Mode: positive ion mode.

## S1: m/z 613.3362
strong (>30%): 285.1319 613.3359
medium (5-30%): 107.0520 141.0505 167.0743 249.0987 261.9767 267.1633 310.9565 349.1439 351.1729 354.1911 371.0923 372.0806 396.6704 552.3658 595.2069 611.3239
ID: Best ion formula, uncertain: C26H54NaO14+. This ion alone may not settle the call. Elutes at 2.9 min.

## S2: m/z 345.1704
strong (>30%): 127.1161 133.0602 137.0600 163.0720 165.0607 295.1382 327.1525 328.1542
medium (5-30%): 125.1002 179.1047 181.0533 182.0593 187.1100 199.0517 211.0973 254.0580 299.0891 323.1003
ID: C20H25O5+; most likely C20H24O5 as [M+H]+. No structure assigned. Much of the strong signal is not assigned to this ion. Elutes at 3.0 min.

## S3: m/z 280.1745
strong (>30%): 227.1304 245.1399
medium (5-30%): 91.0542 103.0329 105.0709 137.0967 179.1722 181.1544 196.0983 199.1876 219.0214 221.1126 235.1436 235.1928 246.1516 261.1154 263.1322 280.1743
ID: Best ion formula, uncertain: C12H26NO6+. This scan alone may not settle the call. Elutes at 3.0 min.

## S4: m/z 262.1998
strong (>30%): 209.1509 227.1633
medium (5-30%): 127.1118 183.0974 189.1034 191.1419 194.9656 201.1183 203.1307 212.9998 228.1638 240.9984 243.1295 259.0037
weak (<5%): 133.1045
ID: Ion formula C13H28NO4+; adduct and structure open. This scan alone may not settle the call. Elutes at 2.9 min.

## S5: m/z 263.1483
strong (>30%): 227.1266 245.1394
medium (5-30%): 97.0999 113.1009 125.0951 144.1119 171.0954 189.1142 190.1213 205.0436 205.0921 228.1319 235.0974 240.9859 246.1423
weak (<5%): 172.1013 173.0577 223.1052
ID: C12H23O6+; most likely C12H22O6 as [M+H]+. No structure assigned. Class: Hydroxy acids and derivatives. This scan alone may not settle the call. Elutes at 3.0 min.
Peak formulas, by exact mass: 97.0999 C7H13+ (loss of C5H10O6); 125.0951 C8H13O+ (loss of C4H10O5); 227.1266 C12H19O4+ (loss of 2 H2O); 245.1394 C12H21O5+ (loss of H2O)

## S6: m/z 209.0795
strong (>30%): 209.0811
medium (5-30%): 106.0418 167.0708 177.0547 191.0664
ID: C11H13O4+; most likely C11H12O4 as [M+H]+. No structure assigned. Elutes at 3.0 min.
Peak formulas, by exact mass: 167.0708 C9H11O3+ (loss of C2H2O); 177.0547 C10H9O3+ (loss of CH4O); 209.0811 precursor
Ranked candidates for C11H12O4 [M+H]+: 28% Anserinone A, COC1=CC(=O)C(C)=C(CC(C)=O)C1=O; 12% Penisochromane B, COc1c(O)c(O)cc2c1COC(C)=C2; 8% nigerapyrone E, COc1cc(C=CC(C)=O)oc(=O)c1C; 52% other

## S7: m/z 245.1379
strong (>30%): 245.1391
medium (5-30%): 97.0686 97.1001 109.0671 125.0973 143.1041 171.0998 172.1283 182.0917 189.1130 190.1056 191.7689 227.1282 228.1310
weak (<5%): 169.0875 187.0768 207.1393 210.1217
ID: Best ion formula, uncertain: C12H21O5+. This scan alone may not settle the call. Elutes at 3.0 min.

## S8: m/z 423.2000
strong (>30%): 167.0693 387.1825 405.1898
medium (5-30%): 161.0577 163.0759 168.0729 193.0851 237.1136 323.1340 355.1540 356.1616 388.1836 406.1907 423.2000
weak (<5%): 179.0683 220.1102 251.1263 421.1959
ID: Tentatively 5,5'-Dimethoxysecoisolariciresinol, COc1cc(CC(CO)C(CO)Cc2cc(OC)c(O)c(OC)c2)cc(OC)c1O (C22H30O8, [M+H]+). Class: Dibenzylbutane lignans. Elutes at 3.0 min.
Peak formulas, by exact mass: 163.0759 C10H11O2+; 167.0693 C9H11O3+; 193.0851 C11H13O3+; 237.1136 C13H17O4+ (loss of C9H14O4); 251.1263 C14H19O4+ (loss of C8H12O4); 355.1540 C21H23O5+ (loss of CH8O3); 387.1825 C22H27O6+ (loss of 2 H2O); 405.1898 C22H29O7+ (loss of H2O)
Ranked candidates for C22H30O8 [M+H]+: 56% 5,5'-Dimethoxysecoisolariciresinol, COc1cc(CC(CO)C(CO)Cc2cc(OC)c(O)c(OC)c2)cc(OC)c1O; 44% other

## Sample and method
Species: Homo sapiens
Instrument: maXis
Preparation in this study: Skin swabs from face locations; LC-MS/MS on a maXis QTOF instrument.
Sample: time: day 14, 24 hours after use; material: facial skin swab; treatment: Colgate facial cleanser
Data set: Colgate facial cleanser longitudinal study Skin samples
